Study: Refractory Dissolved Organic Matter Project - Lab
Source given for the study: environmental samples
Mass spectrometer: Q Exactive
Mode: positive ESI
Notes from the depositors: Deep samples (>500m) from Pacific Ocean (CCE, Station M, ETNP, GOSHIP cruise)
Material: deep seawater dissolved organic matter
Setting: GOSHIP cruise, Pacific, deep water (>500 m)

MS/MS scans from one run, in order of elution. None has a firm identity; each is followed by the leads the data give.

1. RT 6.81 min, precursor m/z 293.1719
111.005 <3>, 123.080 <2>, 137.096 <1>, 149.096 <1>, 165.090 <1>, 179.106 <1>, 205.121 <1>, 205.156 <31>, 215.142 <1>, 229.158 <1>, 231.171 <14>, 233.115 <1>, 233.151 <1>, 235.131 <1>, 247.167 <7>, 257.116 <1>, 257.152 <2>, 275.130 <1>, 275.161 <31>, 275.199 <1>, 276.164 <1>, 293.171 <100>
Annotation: Ion C15H26NaO4+, likely [M+Na]+ of C15H26O4; structure open. Estimated probability 0.82.
Peak formulas, by exact mass: 293.171 = C15H26NaO4+ precursor | 275.161 = C15H24NaO3+ | 247.167 = C14H24NaO2+ | 231.171 = C14H24NaO+ | 205.156 = C12H22NaO+ | 137.096 = C9H13O+ | 123.080 = C8H11O+ | 111.005 = C3H4NaO3+

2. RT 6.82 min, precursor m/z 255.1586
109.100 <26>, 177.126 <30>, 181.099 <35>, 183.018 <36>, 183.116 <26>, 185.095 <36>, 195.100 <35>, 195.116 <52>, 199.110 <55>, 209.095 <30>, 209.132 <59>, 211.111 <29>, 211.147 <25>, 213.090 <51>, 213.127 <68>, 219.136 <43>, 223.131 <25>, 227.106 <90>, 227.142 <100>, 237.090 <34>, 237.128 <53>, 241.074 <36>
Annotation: Ion formula C14H23O4+; adduct and structure open. A better scan would help confirm this.

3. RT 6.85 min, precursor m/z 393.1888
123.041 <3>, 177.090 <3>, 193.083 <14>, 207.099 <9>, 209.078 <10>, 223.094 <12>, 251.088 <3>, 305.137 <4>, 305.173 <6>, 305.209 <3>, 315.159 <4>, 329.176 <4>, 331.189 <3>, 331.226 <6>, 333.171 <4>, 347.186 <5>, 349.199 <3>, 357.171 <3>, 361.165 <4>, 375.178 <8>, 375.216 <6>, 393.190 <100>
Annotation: Ion formula C21H29O7+; adduct and structure open. A better scan would help confirm this.

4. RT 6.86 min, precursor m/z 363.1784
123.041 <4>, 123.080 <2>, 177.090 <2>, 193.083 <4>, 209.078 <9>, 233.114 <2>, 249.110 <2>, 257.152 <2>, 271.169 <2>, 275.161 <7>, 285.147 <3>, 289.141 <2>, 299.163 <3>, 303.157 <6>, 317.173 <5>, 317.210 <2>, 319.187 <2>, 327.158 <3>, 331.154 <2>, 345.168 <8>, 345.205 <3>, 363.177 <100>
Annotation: Ion C20H27O6+, likely [M+H]+ of C20H26O6; structure open. A better scan would help confirm this. Estimated probability 0.84.
Peak formulas, by exact mass: 363.177 = C20H27O6+ precursor | 345.168 = C20H25O5+ | 331.154 = C19H23O5+ | 327.158 = C20H23O4+ | 317.173 = C19H25O4+ | 303.157 = C18H23O4+ | 299.163 = C19H23O3+ | 285.147 = C18H21O3+ | 271.169 = C18H23O2+ | 257.152 = C17H21O2+ | 177.090 = C11H13O2+ | 123.080 = C8H11O+

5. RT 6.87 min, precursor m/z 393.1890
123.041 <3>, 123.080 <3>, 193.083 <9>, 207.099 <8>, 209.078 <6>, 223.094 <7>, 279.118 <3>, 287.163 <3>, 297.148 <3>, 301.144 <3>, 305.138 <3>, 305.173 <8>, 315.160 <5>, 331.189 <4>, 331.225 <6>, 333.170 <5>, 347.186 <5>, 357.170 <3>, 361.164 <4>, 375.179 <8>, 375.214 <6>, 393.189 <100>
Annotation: Ion formula C21H29O7+; adduct and structure open. A better scan would help confirm this.

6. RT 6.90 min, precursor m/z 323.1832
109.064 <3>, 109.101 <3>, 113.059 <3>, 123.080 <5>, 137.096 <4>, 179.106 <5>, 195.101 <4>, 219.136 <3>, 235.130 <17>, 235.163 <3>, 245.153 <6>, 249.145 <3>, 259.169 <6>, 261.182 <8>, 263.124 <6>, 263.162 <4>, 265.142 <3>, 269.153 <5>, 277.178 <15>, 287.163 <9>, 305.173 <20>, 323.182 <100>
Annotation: Best ion formula, uncertain: C16H28NaO5+. A better scan would help confirm this. Estimated probability 0.72.
Peak formulas, by exact mass: 323.182 = C16H28NaO5+ precursor | 263.162 = C16H23O3+ | 263.124 = C13H20NaO4+ | 261.182 = C15H26NaO2+ | 249.145 = C13H22NaO3+ | 245.153 = C16H21O2+ | 235.130 = C12H20NaO3+ | 219.136 = C14H19O2+ | 195.101 = C11H15O3+ | 179.106 = C11H15O2+ | 137.096 = C9H13O+ | 123.080 = C8H11O+ | 113.059 = C6H9O2+ | 109.101 = C8H13+ | 109.064 = C7H9O+

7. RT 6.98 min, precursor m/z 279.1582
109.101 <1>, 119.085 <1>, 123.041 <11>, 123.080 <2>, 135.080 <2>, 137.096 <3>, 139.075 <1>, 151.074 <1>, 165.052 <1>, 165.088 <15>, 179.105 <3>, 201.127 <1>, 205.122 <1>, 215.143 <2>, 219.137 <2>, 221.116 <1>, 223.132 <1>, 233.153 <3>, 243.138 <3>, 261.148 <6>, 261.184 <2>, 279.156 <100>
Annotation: Best ion formula, uncertain: C16H23O4+.

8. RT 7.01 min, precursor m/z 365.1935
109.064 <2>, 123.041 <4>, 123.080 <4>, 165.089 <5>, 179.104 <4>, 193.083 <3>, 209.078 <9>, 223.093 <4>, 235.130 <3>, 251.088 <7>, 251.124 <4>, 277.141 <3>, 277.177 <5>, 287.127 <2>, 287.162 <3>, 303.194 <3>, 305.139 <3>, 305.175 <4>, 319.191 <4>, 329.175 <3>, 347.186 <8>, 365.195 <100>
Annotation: Best ion formula, uncertain: C20H29O6+. A better scan would help confirm this.

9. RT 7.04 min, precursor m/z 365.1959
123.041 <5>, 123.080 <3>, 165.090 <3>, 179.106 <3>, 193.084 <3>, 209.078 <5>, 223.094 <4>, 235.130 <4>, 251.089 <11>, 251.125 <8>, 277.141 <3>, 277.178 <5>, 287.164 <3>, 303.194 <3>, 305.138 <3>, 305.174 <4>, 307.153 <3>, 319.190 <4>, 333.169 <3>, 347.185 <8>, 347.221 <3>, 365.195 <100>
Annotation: Best ion formula, uncertain: C20H29O6+. A better scan would help confirm this.

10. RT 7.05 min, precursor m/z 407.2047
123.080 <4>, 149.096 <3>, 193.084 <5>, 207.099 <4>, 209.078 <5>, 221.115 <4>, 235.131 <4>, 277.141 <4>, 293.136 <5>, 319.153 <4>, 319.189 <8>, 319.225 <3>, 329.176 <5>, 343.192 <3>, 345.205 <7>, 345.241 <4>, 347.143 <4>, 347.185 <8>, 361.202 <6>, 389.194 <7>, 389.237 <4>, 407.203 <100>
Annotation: Best ion formula, uncertain: C22H31O7+.

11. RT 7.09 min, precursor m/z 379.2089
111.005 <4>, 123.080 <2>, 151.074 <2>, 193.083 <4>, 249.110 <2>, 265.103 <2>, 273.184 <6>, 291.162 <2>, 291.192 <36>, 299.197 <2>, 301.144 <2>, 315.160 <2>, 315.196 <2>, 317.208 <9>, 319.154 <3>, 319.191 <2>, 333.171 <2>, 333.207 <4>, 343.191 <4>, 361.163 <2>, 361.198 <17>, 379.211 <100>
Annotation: Losses from the precursor: H2O to 361.198. Fragments with one fitting formula: 123.080 C8H11O+.

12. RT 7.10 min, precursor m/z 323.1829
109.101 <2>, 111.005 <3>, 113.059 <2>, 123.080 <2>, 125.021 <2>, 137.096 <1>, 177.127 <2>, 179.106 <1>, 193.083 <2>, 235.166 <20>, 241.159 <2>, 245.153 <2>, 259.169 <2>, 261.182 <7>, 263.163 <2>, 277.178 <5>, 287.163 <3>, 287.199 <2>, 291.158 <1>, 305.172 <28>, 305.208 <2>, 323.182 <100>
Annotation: Ion C16H28NaO5+, likely [M+Na]+ of C16H28O5; structure open. Estimated probability 0.89.
Peak formulas, by exact mass: 323.182 = C16H28NaO5+ precursor | 305.172 = C16H26NaO4+ | 263.163 = C16H23O3+ | 261.182 = C15H26NaO2+ | 245.153 = C16H21O2+ | 235.166 = C13H24NaO2+ | 193.083 = C9H14NaO3+ | 179.106 = C11H15O2+ | 177.127 = C12H17O+ | 137.096 = C9H13O+ | 125.021 = C4H6NaO3+ | 123.080 = C8H11O+ | 113.059 = C6H9O2+ | 111.005 = C3H4NaO3+ | 109.101 = C8H13+

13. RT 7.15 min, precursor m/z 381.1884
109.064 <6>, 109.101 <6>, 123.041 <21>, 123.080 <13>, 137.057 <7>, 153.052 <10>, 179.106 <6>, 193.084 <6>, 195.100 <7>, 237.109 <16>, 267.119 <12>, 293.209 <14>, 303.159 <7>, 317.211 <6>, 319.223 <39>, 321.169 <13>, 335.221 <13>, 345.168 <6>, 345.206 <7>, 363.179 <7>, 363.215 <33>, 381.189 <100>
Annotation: Fragments with one fitting formula: 123.080 C8H11O+, 109.101 C8H13+, 109.064 C7H9O+.

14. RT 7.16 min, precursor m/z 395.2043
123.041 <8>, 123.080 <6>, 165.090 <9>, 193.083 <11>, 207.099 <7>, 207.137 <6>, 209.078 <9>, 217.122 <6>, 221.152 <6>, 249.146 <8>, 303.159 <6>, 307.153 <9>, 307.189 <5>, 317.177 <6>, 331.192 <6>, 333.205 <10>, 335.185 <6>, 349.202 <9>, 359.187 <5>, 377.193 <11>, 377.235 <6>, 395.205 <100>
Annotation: Best ion formula, uncertain: C21H31O7+. Estimated probability 0.77.
Peak formulas, by exact mass: 395.205 = C21H31O7+ precursor | 377.193 = C21H29O6+ | 335.185 = C19H27O5+ | 333.205 = C20H29O4+ | 307.189 = C18H27O4+ | 307.153 = C17H23O5+ | 221.152 = C14H21O2+ | 217.122 = C14H17O2+ | 207.137 = C13H19O2+ | 165.090 = C10H13O2+ | 123.080 = C8H11O+

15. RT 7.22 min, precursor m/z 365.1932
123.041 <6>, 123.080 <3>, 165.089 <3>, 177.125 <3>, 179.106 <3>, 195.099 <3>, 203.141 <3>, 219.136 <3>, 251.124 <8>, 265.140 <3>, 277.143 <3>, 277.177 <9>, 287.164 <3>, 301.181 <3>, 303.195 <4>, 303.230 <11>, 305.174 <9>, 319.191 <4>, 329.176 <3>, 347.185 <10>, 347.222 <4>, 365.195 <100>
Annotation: Best ion formula, uncertain: C20H29O6+.

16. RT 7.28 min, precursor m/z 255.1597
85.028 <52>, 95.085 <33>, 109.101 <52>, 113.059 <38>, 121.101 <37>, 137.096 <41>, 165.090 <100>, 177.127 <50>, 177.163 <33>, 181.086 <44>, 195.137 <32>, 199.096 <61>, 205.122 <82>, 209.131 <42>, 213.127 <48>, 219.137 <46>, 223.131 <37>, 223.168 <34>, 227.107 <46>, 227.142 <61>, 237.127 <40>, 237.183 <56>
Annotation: Losses from the precursor: C4H8 to 199.096, C2H4O2 to 195.137. Fragments with one fitting formula: 137.096 C9H13O+, 121.101 C9H13+, 113.059 C6H9O2+, 109.101 C8H13+, 95.085 C7H11+, 85.028 C4H5O2+.

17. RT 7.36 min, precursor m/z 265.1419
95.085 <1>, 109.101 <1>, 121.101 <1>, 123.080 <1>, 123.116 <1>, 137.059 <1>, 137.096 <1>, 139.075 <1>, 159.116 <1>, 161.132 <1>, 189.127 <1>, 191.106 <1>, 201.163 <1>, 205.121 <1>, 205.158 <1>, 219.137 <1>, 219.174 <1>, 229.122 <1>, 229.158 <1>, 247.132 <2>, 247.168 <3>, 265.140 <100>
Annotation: Losses from the precursor: H2O to 247.132, CH2O2 to 219.137, C2H4O2 to 205.121. Fragments with one fitting formula: 161.132 C12H17+, 159.116 C12H15+, 139.075 C8H11O2+, 137.096 C9H13O+, 137.059 C8H9O2+, 123.116 C9H15+, 123.080 C8H11O+, 121.101 C9H13+, 109.101 C8H13+, 95.085 C7H11+.

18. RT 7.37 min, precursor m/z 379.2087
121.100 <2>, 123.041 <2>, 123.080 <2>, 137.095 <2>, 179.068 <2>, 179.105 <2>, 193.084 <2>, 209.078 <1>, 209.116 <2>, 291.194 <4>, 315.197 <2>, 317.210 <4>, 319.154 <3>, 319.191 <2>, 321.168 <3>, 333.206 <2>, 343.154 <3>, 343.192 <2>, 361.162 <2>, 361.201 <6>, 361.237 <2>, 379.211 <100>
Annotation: Fragments with one fitting formula: 137.095 C9H13O+, 123.080 C8H11O+, 121.100 C9H13+.

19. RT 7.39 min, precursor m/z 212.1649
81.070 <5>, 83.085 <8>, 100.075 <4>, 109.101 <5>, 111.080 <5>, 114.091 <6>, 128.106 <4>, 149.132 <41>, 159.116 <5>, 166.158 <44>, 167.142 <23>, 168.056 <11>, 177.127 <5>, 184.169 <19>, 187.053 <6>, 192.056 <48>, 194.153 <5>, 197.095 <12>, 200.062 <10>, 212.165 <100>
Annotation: Best ion formula, uncertain: C12H22NO2+. Estimated probability 0.89.
Peak formulas, by exact mass: 212.165 = C12H22NO2+ precursor | 194.153 = C12H20NO+ | 184.169 = C11H22NO+ | 177.127 = C12H17O+ | 167.142 = C11H19O+ | 166.158 = C11H20N+ | 159.116 = C12H15+ | 149.132 = C11H17+ | 128.106 = C7H14NO+ | 114.091 = C6H12NO+ | 111.080 = C7H11O+ | 109.101 = C8H13+ | 100.075 = C5H10NO+ | 83.085 = C6H11+ | 81.070 = C6H9+

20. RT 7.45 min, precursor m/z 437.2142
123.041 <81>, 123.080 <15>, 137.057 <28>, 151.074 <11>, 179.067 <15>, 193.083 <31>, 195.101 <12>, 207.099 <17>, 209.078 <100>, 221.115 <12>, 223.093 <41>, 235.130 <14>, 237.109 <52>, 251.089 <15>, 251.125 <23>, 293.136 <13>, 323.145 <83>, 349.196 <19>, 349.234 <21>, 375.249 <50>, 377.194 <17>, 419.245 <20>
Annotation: Fragments with one fitting formula: 123.080 C8H11O+.

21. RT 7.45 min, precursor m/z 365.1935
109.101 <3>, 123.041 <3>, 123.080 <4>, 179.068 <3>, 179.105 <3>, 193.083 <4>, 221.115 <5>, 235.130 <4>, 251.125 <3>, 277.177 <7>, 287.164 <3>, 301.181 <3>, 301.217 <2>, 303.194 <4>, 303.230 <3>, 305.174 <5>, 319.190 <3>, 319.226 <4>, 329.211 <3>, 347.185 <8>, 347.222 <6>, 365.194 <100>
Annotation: Fragments with one fitting formula: 123.080 C8H11O+, 109.101 C8H13+.

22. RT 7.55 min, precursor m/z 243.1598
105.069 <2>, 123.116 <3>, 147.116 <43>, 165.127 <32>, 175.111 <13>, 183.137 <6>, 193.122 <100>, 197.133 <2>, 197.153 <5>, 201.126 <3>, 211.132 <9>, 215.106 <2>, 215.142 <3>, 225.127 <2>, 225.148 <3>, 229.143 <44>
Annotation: Fragments with one fitting formula: 165.127 C11H17O+.
